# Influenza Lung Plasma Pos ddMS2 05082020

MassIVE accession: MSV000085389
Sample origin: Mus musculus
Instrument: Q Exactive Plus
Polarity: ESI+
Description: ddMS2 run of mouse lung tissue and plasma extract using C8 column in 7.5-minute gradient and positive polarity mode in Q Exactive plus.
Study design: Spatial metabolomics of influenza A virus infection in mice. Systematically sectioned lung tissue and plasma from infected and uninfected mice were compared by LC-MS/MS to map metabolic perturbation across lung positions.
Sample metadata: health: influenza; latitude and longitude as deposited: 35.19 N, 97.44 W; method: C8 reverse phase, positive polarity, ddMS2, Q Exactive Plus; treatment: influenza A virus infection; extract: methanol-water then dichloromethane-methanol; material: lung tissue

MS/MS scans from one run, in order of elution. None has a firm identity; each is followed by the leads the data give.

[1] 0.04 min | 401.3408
69.0706,1741 C5H9+; 81.0706,3276 C6H9+; 95.0862,4416 C7H11+; 105.0705,2027 C8H9+; 107.0861,2046 C8H11+; 109.1016,2180 C8H13+; 145.1015,1750 C11H13+; 365.3206,2291 C27H41+ (2 H2O lost); 383.3312,4978 C27H43O+ (H2O lost); 401.3419,9999 C27H45O2+ (precursor)
Call: [M+H]+ of C27H44O2; probably 7-Oxocholesterol, CC(C)CCCC(C)C1CCC2C3C(=O)C=C4CC(O)CCC4(C)C3CCC12C or a near isomer. Likely class: Steroids and steroid derivatives.
Structure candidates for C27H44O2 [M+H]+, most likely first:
7-Oxocholesterol, CC(C)CCCC(C)C1CCC2C3C(=O)C=C4CC(O)CCC4(C)C3CCC12C: 32%
CC(C)CCCC(C)C1CCC2C3C(=O)C4OC45CCCCC5(C)C3CCC12C: 6%
7-Dehydrocholesterol 5,6-oxide, CC(C)CCCC(C)C1CCC2C3=CC4OC45CC(O)CCC5(C)C3CCC21C: 4%
none of these: 58%

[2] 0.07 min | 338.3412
55.0551,3437 C4H7+; 57.0707,3940 C4H9+; 69.0707,5341 C5H9+; 71.0863,2624 C5H11+; 81.0705,3022 C6H9+; 83.0862,4455 C6H11+; 95.0861,2832 C7H11+; 97.1018,3105 C7H13+; 321.3160,3908 C22H41O+ (NH3 lost); 338.3416,9999 C22H44NO+ (precursor)
Call: Likely formula C22H43NO ([M+H]+, ion C22H44NO+). Likely class: Fatty Acyls.

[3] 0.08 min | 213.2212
55.0551,7026 C4H7+ (C10H22O lost); 57.0707,3215 C4H9+ (C10H20O lost); 69.0707,9999 C5H9+ (C9H20O lost); 71.0862,1618 C5H11+ (C9H18O lost); 81.0706,1448 C6H9+ (C8H20O lost); 83.0862,7065 C6H11+ (C8H18O lost); 88.0763,2124; 95.0860,1521 C7H11+ (C7H18O lost); 97.1018,5898 C7H13+ (C7H16O lost); 111.1174,1966 C8H15+ (C6H14O lost)
Call: Likely formula C14H28O ([M+H]+, ion C14H29O+). Likely class: Fatty Acyls.

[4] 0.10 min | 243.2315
55.0551,4632 C4H7+ (C11H24O2 lost); 57.0707,7182 C4H9+ (C11H22O2 lost); 67.0550,6037 C5H7+ (C10H24O2 lost); 69.0706,5330 C5H9+ (C10H22O2 lost); 81.0706,8113 C6H9+ (C9H22O2 lost); 95.0862,9999 C7H11+ (C8H20O2 lost); 109.1019,4675 C8H13+ (C7H18O2 lost); 133.1015,4715; 147.1170,5586; 161.1326,5623
Call: [M+H]+ of C15H30O2; a weak lead is Pentadecanoic acid, CCCCCCCCCCCCCCC(=O)O or something close to it. Likely class: Fatty Acyls.
Structure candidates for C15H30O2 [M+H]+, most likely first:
Pentadecanoic acid, CCCCCCCCCCCCCCC(=O)O: 17%
none of these: 83%

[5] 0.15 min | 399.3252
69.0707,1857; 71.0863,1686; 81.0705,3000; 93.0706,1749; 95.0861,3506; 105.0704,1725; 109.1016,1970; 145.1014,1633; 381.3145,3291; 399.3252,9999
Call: Low-mass fragments fit 145.1014 C11H13+, 109.1016 C8H13+, 105.0704 C8H9+, 95.0861 C7H11+, 93.0706 C7H9+, 81.0705 C6H9+, 71.0863 C5H11+, 69.0707 C5H9+.

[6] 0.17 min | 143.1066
55.0551,7485 C4H7+ (C4H8O2 lost); 69.0343,1204 C4H5O+ (C4H10O lost); 69.0706,9999 C5H9+ (C3H6O2 lost); 73.0292,2861 C3H5O2+ (C5H10 lost); 79.0550,1888 C6H7+ (C2H8O2 lost); 81.0706,1243 C6H9+ (C2H6O2 lost); 83.0500,2137 C5H7O+ (C3H8O lost); 83.0863,4248 C6H11+ (C2H4O2 lost); 102.0919,2351; 143.1073,2298 C8H15O2+ (precursor)
Call: Likely formula C8H14O2 ([M+H]+, ion C8H15O2+). Likely class: Lactones.
Structure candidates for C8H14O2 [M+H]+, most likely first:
gamma-Octanolactone, CCCCC1CCC(=O)O1: 21%
CCCC1CCCC(=O)O1: 15%
5-butan-2-yloxolan-2-one, CCC(C)C1CCC(=O)O1: 3%
none of these: 61%

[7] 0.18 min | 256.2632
55.0551,751 C4H7+; 57.0708,1113 C4H9+ (C12H25NO lost); 69.0707,903 C5H9+ (C11H25NO lost); 71.0864,770 C5H11+ (C11H23NO lost); 74.0606,434 C3H8NO+ (C13H26 lost); 83.0862,629 C6H11+ (C10H23NO lost); 88.0763,1445 C4H10NO+ (C12H24 lost); 97.1017,388 C7H13+ (C9H21NO lost); 102.0920,768 C5H12NO+ (C11H22 lost); 256.2638,9999 C16H34NO+ (precursor)
Call: [M+H]+ of C16H33NO; a weak lead is Palmitamide, CCCCCCCCCCCCCCCC(N)=O or something close to it.
Structure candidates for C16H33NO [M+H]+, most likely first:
Palmitamide, CCCCCCCCCCCCCCCC(N)=O: 58%
none of these: 42%

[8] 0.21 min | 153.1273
55.0551,1758 C4H7+ (C6H10O lost); 67.0550,1753 C5H7+ (C5H10O lost); 69.0706,1575 C5H9+ (C5H8O lost); 79.0550,2820 C6H7+ (C4H10O lost); 83.0498,9999 C5H7O+ (C5H10 lost); 93.0705,2795 C7H9+ (C3H8O lost); 97.0654,1993 C6H9O+ (C4H8 lost); 107.0860,1202 C8H11+ (C2H6O lost); 111.9688,3488; 153.1276,1765 C10H17O+ (precursor)
Call: [M+H]+ of C10H16O; a weak lead is 2,4-Decadienal, CCCCCC=CC=CC=O or something close to it.
Structure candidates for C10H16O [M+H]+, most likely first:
2,4-Decadienal, CCCCCC=CC=CC=O: 55%
dec-1-en-4-yn-3-ol, C=CC(O)C#CCCCCC: 7%
none of these: 38%

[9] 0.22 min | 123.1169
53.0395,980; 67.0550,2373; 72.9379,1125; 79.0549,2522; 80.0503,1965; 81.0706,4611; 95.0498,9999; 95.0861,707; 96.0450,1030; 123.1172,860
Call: Ion formula probably C9H15+.

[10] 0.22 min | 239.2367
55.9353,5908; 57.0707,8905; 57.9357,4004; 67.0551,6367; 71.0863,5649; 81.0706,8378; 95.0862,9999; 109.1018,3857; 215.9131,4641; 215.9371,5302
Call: Ion formula C16H31O+; adduct and structure open. Much of the strong signal is not assigned to this ion.

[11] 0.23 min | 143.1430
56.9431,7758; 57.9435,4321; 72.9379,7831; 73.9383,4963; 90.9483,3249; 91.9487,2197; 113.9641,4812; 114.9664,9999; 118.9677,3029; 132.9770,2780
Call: Likely inorganic or metal-containing ion.

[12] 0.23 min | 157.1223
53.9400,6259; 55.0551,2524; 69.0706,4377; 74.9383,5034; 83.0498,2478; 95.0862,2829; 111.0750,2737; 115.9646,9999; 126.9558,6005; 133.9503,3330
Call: Ion formula probably C9H17O2+. Much of the strong signal is not assigned to this ion.

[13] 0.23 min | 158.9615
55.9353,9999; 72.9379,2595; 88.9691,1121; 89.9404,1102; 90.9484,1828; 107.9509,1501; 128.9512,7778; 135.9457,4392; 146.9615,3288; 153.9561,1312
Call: Likely inorganic or metal-containing ion.

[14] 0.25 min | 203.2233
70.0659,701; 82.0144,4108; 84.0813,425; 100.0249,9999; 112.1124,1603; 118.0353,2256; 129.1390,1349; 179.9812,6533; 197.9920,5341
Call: Ion formula C10H27N4+; adduct and structure open. Much of the strong signal is not assigned to this ion.

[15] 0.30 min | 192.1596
59.0499,1338 C3H7O+ (C6H15NO2 lost); 62.9826,2040; 98.0970,4028 C6H12N+ (C3H10O3 lost); 146.0602,1556; 146.0815,1176; 156.1386,1842 C9H18NO+ (2 H2O lost); 174.0141,2099; 174.1492,7074 C9H20NO2+ (H2O lost); 174.9982,1415; 192.1599,9999 C9H22NO3+ (precursor)
Call: [M+H]+ of C9H21NO3; best candidate, uncertain: Triisopropanolamine, CC(O)CN(CC(C)O)CC(C)O.
Structure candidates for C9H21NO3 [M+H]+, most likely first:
Triisopropanolamine, CC(O)CN(CC(C)O)CC(C)O: 58%
1-[2-hydroxypropyl(3-hydroxypropyl)amino]propan-2-ol, CC(O)CN(CCCO)CC(C)O: 4%
none of these: 38%

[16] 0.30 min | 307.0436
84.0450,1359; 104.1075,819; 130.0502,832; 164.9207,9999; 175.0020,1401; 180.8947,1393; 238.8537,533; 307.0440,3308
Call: Precursor loses C5H8O4 to 175.0020. Low-mass fragments fit 130.0502 C5H8NO3+, 104.1075 C5H14NO+, 84.0450 C4H6NO+.

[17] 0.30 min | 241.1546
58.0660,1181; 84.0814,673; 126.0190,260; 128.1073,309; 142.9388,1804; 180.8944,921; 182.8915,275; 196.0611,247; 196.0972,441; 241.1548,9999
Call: Ion formula probably C12H21N2O3+.

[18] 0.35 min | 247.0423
70.0635,179; 72.0815,144; 74.0608,119; 98.9847,2724; 132.0663,320; 142.9389,137; 160.0611,335; 173.0212,977; 229.0321,1936 C7H10NaO7+ (H2O lost); 247.0425,9999 C7H12NaO8+ (precursor)
Call: Likely formula C7H12O8 ([M+Na]+, ion C7H12NaO8+). This scan alone may not settle the call.
Structure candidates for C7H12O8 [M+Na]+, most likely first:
2,3,5-trihydroxy-4-methoxyhexanedioic acid, COC(C(O)C(=O)O)C(O)C(O)C(=O)O: 5%
2,3,4-trihydroxy-5-methoxyhexanedioic acid, COC(C(=O)O)C(O)C(O)C(O)C(=O)O (in silico): 3%
3,4,5,6-tetrahydroxy-3-methoxyoxane-2-carboxylic acid, COC1(O)C(C(=O)O)OC(O)C(O)C1O: 3%
none of these: 89%

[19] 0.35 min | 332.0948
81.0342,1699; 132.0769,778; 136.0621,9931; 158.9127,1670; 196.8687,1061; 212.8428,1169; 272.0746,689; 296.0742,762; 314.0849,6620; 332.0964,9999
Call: Ion formula C11H19NNaO9+; adduct and structure open.

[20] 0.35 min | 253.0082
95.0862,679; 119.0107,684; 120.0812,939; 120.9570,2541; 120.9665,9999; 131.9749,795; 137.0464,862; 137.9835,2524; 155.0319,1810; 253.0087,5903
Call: Likely formula C5H11O8P ([M+Na]+, ion C5H11NaO8P+). Much of the strong signal is not assigned to this ion.

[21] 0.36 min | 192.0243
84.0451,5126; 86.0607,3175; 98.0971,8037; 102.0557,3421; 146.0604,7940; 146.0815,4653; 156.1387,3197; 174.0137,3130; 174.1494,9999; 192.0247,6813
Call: Precursor loses H2O to 174.0137.

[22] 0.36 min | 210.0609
56.9656,1887; 68.9978,1057 C3HO2+ (C3H11NO5 lost); 111.0082,990 C5H3O3+ (CH9NO4 lost); 129.0186,9999 C5H5O4+ (CH7NO3 lost); 139.0029,2722; 147.0290,4887 C5H7O5+ (CH5NO2 lost); 157.0135,4140 C6H5O5+ (2 H2O + NH3 lost); 172.9421,3051; 175.0241,1825 C6H7O6+ (H2O + NH3 lost); 190.9534,2715
Call: Likely Citric acid, O=C(O)CC(O)(CC(=O)O)C(=O)O (C6H8O7, [M+NH4]+). Likely class: Carboxylic acids and derivatives.
Structure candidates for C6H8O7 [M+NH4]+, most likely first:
Citric acid, O=C(O)CC(O)(CC(=O)O)C(=O)O: 88%
none of these: 12%

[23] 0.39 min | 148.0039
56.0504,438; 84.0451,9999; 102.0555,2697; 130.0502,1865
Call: Ion formula C2H7NNaO3S+; adduct and structure open. This ion alone may not settle the call. Much of the strong signal is not assigned to this ion.

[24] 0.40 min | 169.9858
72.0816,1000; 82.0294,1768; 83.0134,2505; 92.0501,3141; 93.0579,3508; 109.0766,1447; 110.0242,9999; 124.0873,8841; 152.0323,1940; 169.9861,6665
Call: No annotation.

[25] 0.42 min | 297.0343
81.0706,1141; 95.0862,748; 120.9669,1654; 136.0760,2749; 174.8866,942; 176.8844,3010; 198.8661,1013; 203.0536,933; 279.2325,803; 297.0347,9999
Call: Low-mass fragments fit 95.0862 C7H11+, 81.0706 C6H9+.

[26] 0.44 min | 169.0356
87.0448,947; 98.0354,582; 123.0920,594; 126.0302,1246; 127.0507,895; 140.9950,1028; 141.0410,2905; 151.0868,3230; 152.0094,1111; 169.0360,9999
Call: Ion formula C5H5N4O3+; adduct and structure open.

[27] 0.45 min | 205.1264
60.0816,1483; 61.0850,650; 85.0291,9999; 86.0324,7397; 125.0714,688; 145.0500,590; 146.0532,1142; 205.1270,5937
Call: Ion formula C9H18NO4+; adduct and structure open. Likely class: Carboxylic acids and derivatives. What was isolated is the M+1 isotope of that ion.

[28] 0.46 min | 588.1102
97.0290,1435 C5H5O2+; 136.0621,9999; 232.0829,415; 348.0706,657; 428.0370,1627
Call: [M+H]+ of C17H27N5O14P2; probably CCOC1OC(COP(=O)(O)OP(=O)(O)OCC2OC(n3cnc4c(N)ncnc43)C(O)C2O)C(O)C1O or a near isomer. Likely class: Purine nucleotides.
Structure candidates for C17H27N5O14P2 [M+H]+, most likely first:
CCOC1OC(COP(=O)(O)OP(=O)(O)OCC2OC(n3cnc4c(N)ncnc43)C(O)C2O)C(O)C1O: 70%
none of these: 30%

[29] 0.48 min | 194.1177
58.0660,2422 C3H8N+ (C8H8O2 lost); 72.9378,434; 100.0251,463; 107.0495,1413 C7H7O+ (C4H9NO lost); 113.9641,1067; 135.0444,9013 C8H7O2+ (C3H9N lost); 170.9146,381; 188.9247,677; 194.1180,9999 C11H16NO2+ (precursor)
Call: Likely formula C11H16NO2 ([M]+, ion C11H16NO2+).
Structure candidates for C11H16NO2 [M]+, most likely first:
(4-carboxyphenyl)methyl-trimethylazanium, C[N+](C)(C)Cc1ccc(C(=O)O)cc1: 57%
(3-carboxyphenyl)methyl-trimethylazanium, C[N+](C)(C)Cc1cccc(C(=O)O)c1: 6%
none of these: 37%

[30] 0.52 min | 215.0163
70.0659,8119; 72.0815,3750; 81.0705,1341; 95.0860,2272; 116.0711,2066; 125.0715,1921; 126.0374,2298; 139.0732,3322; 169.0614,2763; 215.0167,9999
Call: No annotation.

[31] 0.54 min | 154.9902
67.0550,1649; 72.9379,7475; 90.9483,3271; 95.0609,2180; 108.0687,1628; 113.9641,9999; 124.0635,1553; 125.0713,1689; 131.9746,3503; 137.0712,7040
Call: Likely iron adduct ion: FeC4H7N2O+.

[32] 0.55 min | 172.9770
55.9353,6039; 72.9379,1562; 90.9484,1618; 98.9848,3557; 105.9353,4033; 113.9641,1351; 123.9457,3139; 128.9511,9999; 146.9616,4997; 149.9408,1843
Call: Likely inorganic or metal-containing ion.

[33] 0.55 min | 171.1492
55.0551,2319 C4H7+ (C5H12N2O lost); 69.0707,1136 C5H9+ (C4H10N2O lost); 72.0452,7924 C3H6NO+ (C6H13N lost); 79.0549,729 C6H7+ (C3H12N2O lost); 83.0862,2561 C6H11+ (C3H8N2O lost); 89.0716,6938 C3H9N2O+ (C6H10 lost); 93.0706,632 C7H9+ (C2H10N2O lost); 98.9848,4287; 107.0859,931 C8H11+ (CH8N2O lost); 171.1496,9999 C9H19N2O+ (precursor)
Call: [M+H]+ of C9H18N2O; best candidate, uncertain: 3-Cyclohexyl-1,1-dimethylurea, CN(C)C(=O)NC1CCCCC1.
Structure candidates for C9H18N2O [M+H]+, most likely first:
3-Cyclohexyl-1,1-dimethylurea, CN(C)C(=O)NC1CCCCC1: 55%
none of these: 45%

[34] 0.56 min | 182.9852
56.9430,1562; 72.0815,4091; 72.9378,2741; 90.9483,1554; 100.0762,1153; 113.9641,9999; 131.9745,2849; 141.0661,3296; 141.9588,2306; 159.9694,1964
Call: Likely iron adduct ion: FeC5H7N2O2+.
